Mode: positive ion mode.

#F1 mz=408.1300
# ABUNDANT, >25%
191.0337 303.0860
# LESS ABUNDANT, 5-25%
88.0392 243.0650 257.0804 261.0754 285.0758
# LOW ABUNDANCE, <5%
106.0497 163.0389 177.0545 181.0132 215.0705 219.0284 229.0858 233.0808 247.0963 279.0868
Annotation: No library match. Candidate ion formulas, none certain: C19H22NO9+ 0.86; C20H26NO4S2+ 0.13. If C19H22NO9+: fragments: 303.0860 C16H15O6+, 285.0758 C16H13O5+, 261.0754 C14H13O5+, 257.0804 C15H13O4+, 247.0963 C14H15O4+, 243.0650 C14H11O4+, 191.0337 C10H7O4+, 163.0389 C9H7O3+. RT = 429 s

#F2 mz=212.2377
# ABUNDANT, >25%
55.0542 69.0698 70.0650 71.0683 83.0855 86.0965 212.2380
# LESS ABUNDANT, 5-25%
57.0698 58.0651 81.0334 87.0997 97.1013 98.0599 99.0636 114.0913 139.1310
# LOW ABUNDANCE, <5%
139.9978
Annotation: Likely formula C14H29N ([M+H]+, ion C14H30N+). RT = 486 s.
Structure candidates for C14H29N [M+H]+, most likely first: tetradec-7-en-1-amine, CCCCCCC=CCCCCCCN: 18%; none of these: 82%
Peak assignments: 55.0542 C4H7+; 57.0698 C4H9+; 58.0651 C3H8N+; 69.0698 C5H9+; 70.0650 C4H8N+; 83.0855 C6H11+; 86.0965 C5H12N+; 97.1013 C7H13+; 212.2380 C14H30N+ precursor

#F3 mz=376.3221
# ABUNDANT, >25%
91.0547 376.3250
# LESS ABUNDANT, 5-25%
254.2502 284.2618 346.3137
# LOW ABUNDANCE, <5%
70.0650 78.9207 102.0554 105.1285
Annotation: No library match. Candidate ion formulas, none certain: C24H42NO2+ 0.69. The first would be C24H41NO2 as [M+H]+. If C24H42NO2+: assigned ions: 91.0547 C7H7+, 70.0650 C4H8N+. RT = 426 s

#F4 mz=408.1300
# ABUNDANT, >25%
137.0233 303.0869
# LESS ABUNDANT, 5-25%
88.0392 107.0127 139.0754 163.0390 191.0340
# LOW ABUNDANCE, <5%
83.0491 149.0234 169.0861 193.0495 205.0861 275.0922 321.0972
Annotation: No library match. Candidate ion formulas, none certain: C19H22NO9+ 0.80; C20H26NO4S2+ 0.14. If C19H22NO9+: fragments: 321.0972 C16H17O7+, 303.0869 C16H15O6+, 205.0861 C12H13O3+, 191.0340 C10H7O4+, 163.0390 C9H7O3+, 139.0754 C8H11O2+, 137.0233 C7H5O3+. RT = 482 s

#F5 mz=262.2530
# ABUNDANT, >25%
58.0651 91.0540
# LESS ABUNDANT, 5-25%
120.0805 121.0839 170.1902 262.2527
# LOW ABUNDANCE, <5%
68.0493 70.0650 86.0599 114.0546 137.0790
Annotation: Likely formula C18H31N ([M+H]+, ion C18H32N+). Likely class: Benzene and substituted derivatives. RT = 499 s.
Peak assignments: 58.0651 C3H8N+; 91.0540 C7H7+; 120.0805 C8H10N+; 170.1902 C11H24N+ (C7H8 lost); 262.2527 C18H32N+ precursor

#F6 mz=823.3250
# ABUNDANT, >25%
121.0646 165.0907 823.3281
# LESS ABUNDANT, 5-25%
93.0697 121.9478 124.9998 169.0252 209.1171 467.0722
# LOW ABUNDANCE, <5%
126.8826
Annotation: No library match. No confident formula. By mass alone: 121.0646 C8H9O+, 93.0697 C7H9+. RT = 493 s

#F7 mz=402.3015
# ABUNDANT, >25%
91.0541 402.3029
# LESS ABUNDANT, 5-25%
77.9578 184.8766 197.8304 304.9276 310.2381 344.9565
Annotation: Ion formula probably C25H40NO3+. RT = 476 s.
Peak assignments: 91.0541 C7H7+; 310.2381 C18H32NO3+ (C7H8 lost); 402.3029 C25H40NO3+ precursor

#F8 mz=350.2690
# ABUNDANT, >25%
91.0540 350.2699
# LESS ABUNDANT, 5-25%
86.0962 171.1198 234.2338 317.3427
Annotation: Likely formula C21H35NO3 ([M+H]+, ion C21H36NO3+). RT = 410 s.
Structure candidates for C21H35NO3 [M+H]+, most likely first: [1-(diethylamino)-3-phenylmethoxypropan-2-yl] heptanoate, CCCCCCC(=O)OC(COCc1ccccc1)CN(CC)CC: 28%; none of these: 72%
Peak assignments: 86.0962 C5H12N+; 91.0540 C7H7+; 350.2699 C21H36NO3+ precursor

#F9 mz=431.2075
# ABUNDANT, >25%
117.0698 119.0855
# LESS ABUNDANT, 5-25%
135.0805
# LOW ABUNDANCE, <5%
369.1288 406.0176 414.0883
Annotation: Ion formula probably C24H31O7+. RT = 453 s.
Peak assignments: 117.0698 C9H9+; 119.0855 C9H11+; 135.0805 C9H11O+

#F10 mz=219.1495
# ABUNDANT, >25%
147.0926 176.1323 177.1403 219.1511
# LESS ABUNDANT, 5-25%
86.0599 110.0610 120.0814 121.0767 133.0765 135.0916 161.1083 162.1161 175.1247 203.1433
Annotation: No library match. No confident formula. By mass alone: 135.0916 C8H11N2+, 133.0765 C8H9N2+, 86.0599 C4H8NO+. RT = 493 s

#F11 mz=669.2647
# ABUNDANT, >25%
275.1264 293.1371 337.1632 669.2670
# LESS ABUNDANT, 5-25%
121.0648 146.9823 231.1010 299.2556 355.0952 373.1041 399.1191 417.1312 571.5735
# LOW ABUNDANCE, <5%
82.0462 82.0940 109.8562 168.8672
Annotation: Likely formula C30H47O13P ([M+Na]+, ion C30H47NaO13P+). This ion alone may not settle the call. RT = 481 s.
Peak assignments: 121.0648 C8H9O+; 146.9823 C2H5NaO4P+; 231.1010 C14H15O3+; 275.1264 C16H19O4+; 293.1371 C16H21O5+; 337.1632 C18H25O6+; 355.0952 C23H15O4+; 373.1041 C16H22O8P+; 399.1191 C18H24O8P+; 417.1312 C18H26O9P+; 669.2670 C30H47NaO13P+ precursor

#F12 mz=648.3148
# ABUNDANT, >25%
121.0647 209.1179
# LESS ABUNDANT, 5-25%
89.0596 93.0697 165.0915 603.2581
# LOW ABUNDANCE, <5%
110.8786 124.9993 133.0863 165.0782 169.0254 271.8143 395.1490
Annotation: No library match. Candidate ion formulas, none certain: C30H51NO12P+ 0.22. By mass alone: 121.0647 C8H9O+, 93.0697 C7H9+, 89.0596 C4H9O2+. RT = 473 s

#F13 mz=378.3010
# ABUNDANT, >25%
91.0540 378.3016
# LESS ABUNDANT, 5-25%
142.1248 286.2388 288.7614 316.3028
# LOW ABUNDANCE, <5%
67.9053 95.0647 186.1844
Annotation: The ion is C23H40NO3+. This scan alone may not settle the call. RT = 412 s.
Peak assignments: 91.0540 C7H7+; 186.1844 C11H24NO+; 378.3016 C23H40NO3+ precursor

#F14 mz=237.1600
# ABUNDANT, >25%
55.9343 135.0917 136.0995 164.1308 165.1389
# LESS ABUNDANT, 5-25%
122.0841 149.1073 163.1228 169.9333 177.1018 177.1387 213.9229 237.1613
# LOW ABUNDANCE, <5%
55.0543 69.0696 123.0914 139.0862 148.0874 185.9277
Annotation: Ion formula probably C13H21N2O2+. RT = 403 s.
Peak assignments: 135.0917 C8H11N2+; 136.0995 C8H12N2+•; 149.1073 C9H13N2+ (C4H8O2 lost); 163.1228 C10H15N2+ (C3H6O2 lost); 164.1308 C10H16N2+•; 165.1389 C10H17N2+ (C3H4O2 lost); 177.1018 C10H13N2O+ (C3H8O lost); 177.1387 C11H17N2+ (C2H4O2 lost); 237.1613 C13H21N2O2+ precursor

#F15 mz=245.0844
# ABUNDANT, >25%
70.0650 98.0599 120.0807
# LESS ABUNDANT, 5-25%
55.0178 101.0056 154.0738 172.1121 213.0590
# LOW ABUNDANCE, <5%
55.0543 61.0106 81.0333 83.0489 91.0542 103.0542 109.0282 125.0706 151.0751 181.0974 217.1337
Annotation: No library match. No confident formula. By mass alone: 55.0178 C3H3O+. RT = 439 s

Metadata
Organism: Escherichia coli
Mass spectrometer: Orbitrap ID-X
Method: Orbitrap ID-X LC-MS/MS
Extract: butanol
Data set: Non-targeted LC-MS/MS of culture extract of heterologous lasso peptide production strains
